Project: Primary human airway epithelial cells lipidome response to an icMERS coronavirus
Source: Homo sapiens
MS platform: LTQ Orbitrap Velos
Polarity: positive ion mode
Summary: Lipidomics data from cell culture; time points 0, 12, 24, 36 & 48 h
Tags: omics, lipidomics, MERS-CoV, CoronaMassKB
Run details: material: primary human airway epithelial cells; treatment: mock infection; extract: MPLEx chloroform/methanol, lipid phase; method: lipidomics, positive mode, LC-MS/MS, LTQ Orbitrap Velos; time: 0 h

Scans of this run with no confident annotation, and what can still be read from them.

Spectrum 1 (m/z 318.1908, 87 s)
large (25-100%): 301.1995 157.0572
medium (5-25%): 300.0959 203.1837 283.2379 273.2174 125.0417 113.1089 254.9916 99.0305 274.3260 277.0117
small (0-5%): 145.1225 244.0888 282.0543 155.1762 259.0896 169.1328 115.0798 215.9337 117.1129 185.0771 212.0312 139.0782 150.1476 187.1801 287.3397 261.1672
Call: Ion formula C15H28NO6+; adduct and structure open. This scan alone may not settle the call. Much of the strong signal is not assigned to this ion.

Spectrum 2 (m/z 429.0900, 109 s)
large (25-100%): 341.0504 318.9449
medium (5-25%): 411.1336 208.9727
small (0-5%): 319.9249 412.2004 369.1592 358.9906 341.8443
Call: Reads as siloxane background ion. This scan alone may not settle the call. Confidence 0.93.

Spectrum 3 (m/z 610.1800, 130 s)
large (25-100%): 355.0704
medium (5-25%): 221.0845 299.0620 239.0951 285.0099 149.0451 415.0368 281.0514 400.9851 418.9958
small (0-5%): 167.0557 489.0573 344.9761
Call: Reads as siloxane background ion. This scan alone may not settle the call. Confidence 0.92.

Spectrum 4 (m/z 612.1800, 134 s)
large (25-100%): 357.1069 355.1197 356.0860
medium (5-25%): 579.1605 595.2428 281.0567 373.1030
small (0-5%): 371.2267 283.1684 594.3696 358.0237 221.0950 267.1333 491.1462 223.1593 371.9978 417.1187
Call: Reads as siloxane background ion. This scan alone may not settle the call. Confidence 0.93.

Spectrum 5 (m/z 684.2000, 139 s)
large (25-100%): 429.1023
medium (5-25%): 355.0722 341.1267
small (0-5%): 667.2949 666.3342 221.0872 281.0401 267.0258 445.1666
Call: Reads as siloxane background ion. This scan alone may not settle the call. Confidence 0.93.

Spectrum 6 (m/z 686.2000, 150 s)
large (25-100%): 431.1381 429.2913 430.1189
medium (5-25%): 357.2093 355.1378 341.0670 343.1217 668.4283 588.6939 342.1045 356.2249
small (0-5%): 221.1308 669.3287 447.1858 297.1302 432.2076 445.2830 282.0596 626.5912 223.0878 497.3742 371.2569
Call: Reads as siloxane background ion. This scan alone may not settle the call. Confidence 0.93.

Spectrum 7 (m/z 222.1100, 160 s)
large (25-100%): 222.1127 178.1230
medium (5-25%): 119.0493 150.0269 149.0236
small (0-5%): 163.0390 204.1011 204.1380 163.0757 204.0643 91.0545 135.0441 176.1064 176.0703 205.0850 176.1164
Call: Likely formula C12H15NO3 ([M+H]+, ion C12H16NO3+). Confidence 0.83.

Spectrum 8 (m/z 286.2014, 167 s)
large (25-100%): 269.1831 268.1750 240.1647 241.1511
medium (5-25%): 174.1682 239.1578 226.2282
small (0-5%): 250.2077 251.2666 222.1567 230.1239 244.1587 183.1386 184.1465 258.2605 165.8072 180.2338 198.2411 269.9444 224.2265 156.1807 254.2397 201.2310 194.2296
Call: Tentative composition C15H28NO4+. This ion alone may not settle the call. Much of the strong signal is not assigned to this ion.

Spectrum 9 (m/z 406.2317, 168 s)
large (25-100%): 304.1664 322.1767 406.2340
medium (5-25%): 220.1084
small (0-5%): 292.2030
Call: Candidate ion formulas, none certain: C21H32N3O5+ (score 0.26, explains 100%); C19H33N3NaO5+ (score 0.08, explains 92%).

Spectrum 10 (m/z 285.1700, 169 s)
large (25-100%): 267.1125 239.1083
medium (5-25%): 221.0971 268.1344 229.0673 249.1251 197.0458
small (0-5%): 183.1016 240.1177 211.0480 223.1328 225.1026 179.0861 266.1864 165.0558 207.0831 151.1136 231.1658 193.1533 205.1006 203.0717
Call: Ion formula C15H25O5+; adduct and structure open. This scan alone may not settle the call. Much of the strong signal is not assigned to this ion.

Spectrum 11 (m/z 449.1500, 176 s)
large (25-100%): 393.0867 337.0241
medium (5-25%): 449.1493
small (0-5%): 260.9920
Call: Losses from the precursor: C4H8 to 393.0867. Candidate ion formulas, none certain: C28H21N2O4+ (score 0.36, explains 65%).

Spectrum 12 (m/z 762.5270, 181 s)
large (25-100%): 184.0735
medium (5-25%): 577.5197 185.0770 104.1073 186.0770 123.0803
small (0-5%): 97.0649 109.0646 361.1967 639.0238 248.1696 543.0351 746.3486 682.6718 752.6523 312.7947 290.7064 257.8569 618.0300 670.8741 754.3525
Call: Fragment formulas: 577.5197 C37H69O4+, 184.0735 C5H15NO4P+, 123.0803 C8H11O+, 104.1073 C5H14NO+. Likely formula C40H76NO10P ([M+H]+, ion C40H77NO10P+). Likely class: Glycerophospholipids. Confidence 0.84.

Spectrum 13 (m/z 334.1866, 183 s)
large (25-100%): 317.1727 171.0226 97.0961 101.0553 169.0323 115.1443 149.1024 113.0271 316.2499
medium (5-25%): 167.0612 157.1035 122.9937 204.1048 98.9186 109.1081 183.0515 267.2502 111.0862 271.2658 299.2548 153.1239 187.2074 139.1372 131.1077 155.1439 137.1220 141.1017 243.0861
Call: Losses from the precursor: C8H13NO5 to 131.1077. By mass alone: 155.1439 C10H19O+, 131.1077 C7H15O2+.

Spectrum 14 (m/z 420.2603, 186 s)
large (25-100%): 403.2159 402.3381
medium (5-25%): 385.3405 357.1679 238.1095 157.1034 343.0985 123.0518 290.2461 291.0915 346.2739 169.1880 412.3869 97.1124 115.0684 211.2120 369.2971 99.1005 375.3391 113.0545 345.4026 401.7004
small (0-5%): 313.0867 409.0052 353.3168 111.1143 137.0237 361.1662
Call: Tentative composition C20H38NO8+. This scan alone may not settle the call. Much of the strong signal is not assigned to this ion.

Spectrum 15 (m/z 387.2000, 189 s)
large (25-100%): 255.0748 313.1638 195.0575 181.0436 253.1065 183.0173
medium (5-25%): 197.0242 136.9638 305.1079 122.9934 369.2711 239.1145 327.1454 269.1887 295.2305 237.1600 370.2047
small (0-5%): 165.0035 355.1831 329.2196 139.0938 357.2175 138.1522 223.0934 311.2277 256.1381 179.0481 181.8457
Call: Tentative composition C17H32NaO8+. This scan alone may not settle the call. Much of the strong signal is not assigned to this ion.

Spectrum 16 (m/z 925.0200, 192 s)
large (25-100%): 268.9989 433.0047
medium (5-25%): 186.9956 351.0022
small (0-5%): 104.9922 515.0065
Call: Likely salt cluster ion: C22H33O22Na12+. Confidence 0.86.

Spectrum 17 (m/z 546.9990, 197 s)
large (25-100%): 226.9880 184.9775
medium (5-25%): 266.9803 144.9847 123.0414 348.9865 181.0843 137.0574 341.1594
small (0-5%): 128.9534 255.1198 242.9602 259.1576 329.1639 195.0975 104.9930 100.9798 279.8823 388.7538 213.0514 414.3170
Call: Reads as inorganic or metal-containing ion. Confidence 0.80.

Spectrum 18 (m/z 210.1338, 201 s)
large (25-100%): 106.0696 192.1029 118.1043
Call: Tentative composition C8H20NO5+. This scan alone may not settle the call. Much of the strong signal is not assigned to this ion.

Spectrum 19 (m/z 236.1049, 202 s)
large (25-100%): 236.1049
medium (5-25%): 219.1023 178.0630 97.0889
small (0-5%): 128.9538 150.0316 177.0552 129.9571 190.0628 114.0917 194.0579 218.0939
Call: Candidate ion formulas, none certain: C9H19NO4P+ (score 0.17, explains 89%); C14H15NNaO+ (score 0.11, explains 89%).
